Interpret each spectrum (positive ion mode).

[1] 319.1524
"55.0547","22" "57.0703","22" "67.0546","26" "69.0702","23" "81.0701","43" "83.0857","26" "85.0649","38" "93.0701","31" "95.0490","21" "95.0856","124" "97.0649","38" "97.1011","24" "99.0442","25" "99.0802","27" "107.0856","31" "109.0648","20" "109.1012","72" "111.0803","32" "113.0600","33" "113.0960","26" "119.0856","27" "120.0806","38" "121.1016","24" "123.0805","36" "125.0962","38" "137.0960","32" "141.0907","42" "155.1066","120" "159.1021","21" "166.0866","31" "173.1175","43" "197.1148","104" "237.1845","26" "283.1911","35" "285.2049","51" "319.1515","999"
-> Fragments with one fitting formula: 120.0806 C8H10N+, 113.0600 C6H9O2+, 109.1012 C8H13+, 95.0856 C7H11+, 81.0701 C6H9+. Formula: undetermined. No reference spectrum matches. RT 197 s.

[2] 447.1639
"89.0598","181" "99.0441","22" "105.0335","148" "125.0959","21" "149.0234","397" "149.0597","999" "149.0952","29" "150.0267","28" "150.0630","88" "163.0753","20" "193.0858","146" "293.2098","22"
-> Tentative composition C23H27O9+. RT 198 s.

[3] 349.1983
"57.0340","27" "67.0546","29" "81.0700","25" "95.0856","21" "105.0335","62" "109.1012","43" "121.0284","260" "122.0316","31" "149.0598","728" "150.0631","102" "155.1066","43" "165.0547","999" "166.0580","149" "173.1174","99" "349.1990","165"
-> Tentative composition C20H29O5+. A better scan would help confirm this. RT 198 s.

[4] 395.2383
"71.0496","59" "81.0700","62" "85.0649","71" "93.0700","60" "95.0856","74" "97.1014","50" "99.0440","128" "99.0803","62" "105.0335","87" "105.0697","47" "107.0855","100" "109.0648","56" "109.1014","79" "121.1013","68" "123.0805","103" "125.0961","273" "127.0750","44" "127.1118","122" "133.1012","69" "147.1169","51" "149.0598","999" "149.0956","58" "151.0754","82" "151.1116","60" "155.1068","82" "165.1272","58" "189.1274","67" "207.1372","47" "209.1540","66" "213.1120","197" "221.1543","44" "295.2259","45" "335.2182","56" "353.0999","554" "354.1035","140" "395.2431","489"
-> Fragments with one fitting formula: 133.1012 C10H13+, 121.1013 C9H13+, 109.1014 C8H13+, 107.0855 C8H11+, 95.0856 C7H11+. Formula: undetermined. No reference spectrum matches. RT 199 s.

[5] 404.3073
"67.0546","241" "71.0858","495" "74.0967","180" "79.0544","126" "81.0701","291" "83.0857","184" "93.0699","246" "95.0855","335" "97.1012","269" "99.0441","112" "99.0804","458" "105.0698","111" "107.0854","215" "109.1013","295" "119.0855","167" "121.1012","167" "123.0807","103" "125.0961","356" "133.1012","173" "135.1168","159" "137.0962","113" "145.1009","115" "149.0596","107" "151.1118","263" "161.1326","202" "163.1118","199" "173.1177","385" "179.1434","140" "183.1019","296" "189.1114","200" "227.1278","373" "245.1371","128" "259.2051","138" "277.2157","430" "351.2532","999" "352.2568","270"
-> Fragments with one fitting formula: 173.1177 C9H17O3+, 109.1013 C8H13+, 95.0855 C7H11+, 81.0701 C6H9+, 71.0858 C5H11+. Formula: undetermined. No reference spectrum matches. RT 199 s.

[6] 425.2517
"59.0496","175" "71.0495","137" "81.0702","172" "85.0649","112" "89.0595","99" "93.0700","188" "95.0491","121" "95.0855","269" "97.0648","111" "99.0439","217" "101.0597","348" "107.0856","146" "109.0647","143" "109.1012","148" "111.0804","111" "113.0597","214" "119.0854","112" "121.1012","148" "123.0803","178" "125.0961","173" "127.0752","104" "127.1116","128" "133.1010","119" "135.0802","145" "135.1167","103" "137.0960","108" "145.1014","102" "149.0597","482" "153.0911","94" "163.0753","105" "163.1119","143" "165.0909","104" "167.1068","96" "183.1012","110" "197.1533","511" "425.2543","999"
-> C23H37O7+; most likely C23H36O7 as [M+H]+. No structure assigned. A better scan would help confirm this. RT 199 s.

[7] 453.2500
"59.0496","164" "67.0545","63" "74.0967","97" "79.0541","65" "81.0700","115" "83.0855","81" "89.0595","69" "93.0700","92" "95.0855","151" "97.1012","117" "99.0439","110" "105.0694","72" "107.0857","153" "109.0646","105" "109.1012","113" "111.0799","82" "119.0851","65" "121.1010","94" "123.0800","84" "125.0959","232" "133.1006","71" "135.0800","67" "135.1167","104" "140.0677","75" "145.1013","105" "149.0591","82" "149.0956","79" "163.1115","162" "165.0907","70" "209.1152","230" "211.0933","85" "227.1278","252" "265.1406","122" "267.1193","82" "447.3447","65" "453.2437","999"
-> Possibly a dimer of the ion at 227.1278. Fragments with one fitting formula: 107.0857 C8H11+, 97.1012 C7H13+, 95.0855 C7H11+, 81.0700 C6H9+, 59.0496 C3H7O+. Ranked ion formulas (unconfirmed): C25H33N4O4+ (96% of fragment height). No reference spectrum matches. RT 199 s.

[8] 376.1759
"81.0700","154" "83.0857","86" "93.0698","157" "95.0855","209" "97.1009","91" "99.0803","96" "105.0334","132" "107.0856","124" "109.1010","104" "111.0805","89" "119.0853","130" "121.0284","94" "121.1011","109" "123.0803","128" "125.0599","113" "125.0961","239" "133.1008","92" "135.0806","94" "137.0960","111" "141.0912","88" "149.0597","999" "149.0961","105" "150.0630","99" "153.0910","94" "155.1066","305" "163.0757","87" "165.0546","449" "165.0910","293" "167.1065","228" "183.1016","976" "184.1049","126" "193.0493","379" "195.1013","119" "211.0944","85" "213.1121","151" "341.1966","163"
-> Assigned ions: 183.1016 C10H15O3+, 149.0597 C9H9O2+. Tentatively Triethylene glycol dibenzoate, O=C(OCCOCCOCCOC(=O)c1ccccc1)c1ccccc1 or a related isomer (C20H22O6, [M+NH4]+). RT 200 s.
Chance of each structure for C20H22O6 [M+NH4]+: Triethylene glycol dibenzoate, O=C(OCCOCCOCCOC(=O)c1ccccc1)c1ccccc1 (0.25) | something else (0.75)

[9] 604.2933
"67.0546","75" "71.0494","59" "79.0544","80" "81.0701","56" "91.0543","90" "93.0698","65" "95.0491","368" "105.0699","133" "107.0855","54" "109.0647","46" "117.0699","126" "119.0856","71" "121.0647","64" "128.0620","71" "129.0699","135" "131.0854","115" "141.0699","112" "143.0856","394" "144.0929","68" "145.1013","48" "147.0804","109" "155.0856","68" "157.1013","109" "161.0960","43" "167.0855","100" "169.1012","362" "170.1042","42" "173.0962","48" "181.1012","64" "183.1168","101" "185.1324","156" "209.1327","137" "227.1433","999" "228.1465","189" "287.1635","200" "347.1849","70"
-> C28H46NO13+; most likely C28H42O13 as [M+NH4]+. No structure assigned. A better scan would help confirm this. RT 201 s.

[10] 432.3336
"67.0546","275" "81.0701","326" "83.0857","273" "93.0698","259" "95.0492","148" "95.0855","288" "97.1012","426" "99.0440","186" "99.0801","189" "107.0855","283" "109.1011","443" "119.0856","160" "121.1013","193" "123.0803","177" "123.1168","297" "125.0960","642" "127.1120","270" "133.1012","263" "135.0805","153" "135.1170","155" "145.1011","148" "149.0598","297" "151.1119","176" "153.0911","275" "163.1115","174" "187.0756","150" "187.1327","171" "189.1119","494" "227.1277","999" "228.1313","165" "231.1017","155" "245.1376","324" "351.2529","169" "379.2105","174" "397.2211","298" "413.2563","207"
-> Fragments with one fitting formula: 123.1168 C9H15+, 109.1011 C8H13+, 97.1012 C7H13+, 95.0855 C7H11+, 81.0701 C6H9+. Ranked ion formulas (unconfirmed): C23H46NO6+ (91% of fragment height). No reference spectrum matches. RT 201 s.

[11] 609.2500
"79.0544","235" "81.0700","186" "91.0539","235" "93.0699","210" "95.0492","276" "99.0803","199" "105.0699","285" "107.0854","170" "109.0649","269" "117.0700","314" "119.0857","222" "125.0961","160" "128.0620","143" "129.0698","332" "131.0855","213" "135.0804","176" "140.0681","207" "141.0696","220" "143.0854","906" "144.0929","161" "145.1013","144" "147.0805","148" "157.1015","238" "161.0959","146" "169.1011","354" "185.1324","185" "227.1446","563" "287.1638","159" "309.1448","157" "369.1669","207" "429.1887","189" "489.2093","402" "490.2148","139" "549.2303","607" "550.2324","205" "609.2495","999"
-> Losses from the precursor: C2H4O2 to 549.2303, C6H12O6 to 429.1887. C28H42NaO13+; most likely C28H42O13 as [M+Na]+. No structure assigned. RT 201 s.

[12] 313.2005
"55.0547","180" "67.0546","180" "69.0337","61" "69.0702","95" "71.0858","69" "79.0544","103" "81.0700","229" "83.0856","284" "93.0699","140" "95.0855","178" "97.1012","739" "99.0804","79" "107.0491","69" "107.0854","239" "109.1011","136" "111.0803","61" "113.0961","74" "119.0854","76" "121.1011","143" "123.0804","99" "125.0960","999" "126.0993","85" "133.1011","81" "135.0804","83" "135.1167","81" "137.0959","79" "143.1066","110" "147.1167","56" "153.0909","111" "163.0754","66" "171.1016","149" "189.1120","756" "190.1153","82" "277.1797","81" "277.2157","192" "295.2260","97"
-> Fragment formulas: 189.1120 C9H17O4+, 125.0960 C8H13O+, 107.0854 C8H11+, 97.1012 C7H13+, 83.0856 C6H11+, 81.0700 C6H9+. Tentative composition C17H29O5+. RT 201 s.

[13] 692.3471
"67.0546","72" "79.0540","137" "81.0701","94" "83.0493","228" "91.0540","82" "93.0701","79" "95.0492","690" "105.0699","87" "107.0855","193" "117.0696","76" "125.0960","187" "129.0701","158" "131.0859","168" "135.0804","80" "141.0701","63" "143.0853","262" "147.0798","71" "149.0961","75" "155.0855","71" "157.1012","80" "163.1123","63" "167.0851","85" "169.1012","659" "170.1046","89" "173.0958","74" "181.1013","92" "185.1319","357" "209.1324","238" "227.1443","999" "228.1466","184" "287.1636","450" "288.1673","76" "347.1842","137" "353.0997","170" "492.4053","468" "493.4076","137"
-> Fragments with one fitting formula: 169.1012 C13H13+, 143.0853 C11H11+, 131.0859 C10H11+, 129.0701 C10H9+, 107.0855 C8H11+. Formula: undetermined. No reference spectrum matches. RT 202 s.

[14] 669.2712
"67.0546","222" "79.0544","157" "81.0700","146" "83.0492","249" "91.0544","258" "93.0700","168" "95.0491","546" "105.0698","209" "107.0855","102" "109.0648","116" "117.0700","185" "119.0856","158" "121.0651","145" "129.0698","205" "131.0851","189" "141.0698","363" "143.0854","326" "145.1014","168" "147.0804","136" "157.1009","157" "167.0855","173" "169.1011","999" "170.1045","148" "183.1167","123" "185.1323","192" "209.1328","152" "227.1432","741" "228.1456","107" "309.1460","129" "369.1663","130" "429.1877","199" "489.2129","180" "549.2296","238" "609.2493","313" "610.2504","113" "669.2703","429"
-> Losses from the precursor: C2H4O2 to 609.2493. C30H46NaO15+; most likely C30H46O15 as [M+Na]+. No structure assigned. Another ion of the same compound would help confirm this. RT 202 s.

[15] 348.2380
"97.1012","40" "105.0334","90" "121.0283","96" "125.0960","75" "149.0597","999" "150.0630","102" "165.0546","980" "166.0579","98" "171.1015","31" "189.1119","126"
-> C17H34NO6+; most likely C17H30O6 as [M+NH4]+. No structure assigned. RT 202 s.

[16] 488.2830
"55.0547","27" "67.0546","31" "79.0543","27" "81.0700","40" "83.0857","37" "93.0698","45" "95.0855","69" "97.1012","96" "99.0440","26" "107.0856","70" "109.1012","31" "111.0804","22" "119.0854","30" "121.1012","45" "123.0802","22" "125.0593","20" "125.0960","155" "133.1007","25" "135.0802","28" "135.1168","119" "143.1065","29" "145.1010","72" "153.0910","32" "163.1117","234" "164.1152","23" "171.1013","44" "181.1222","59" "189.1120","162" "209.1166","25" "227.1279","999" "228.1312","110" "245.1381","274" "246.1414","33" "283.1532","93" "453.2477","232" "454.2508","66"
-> Losses from the precursor: H2O + NH3 to 453.2477. Tentative composition C24H42NO9+. Another ion of the same compound would help confirm this. RT 203 s.

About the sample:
Organism: Homo sapiens
Mass spectrometer: Q Exactive
Material: oral cavity swab
Extract: ethanol-water (9:1)
Time: day 1
Method: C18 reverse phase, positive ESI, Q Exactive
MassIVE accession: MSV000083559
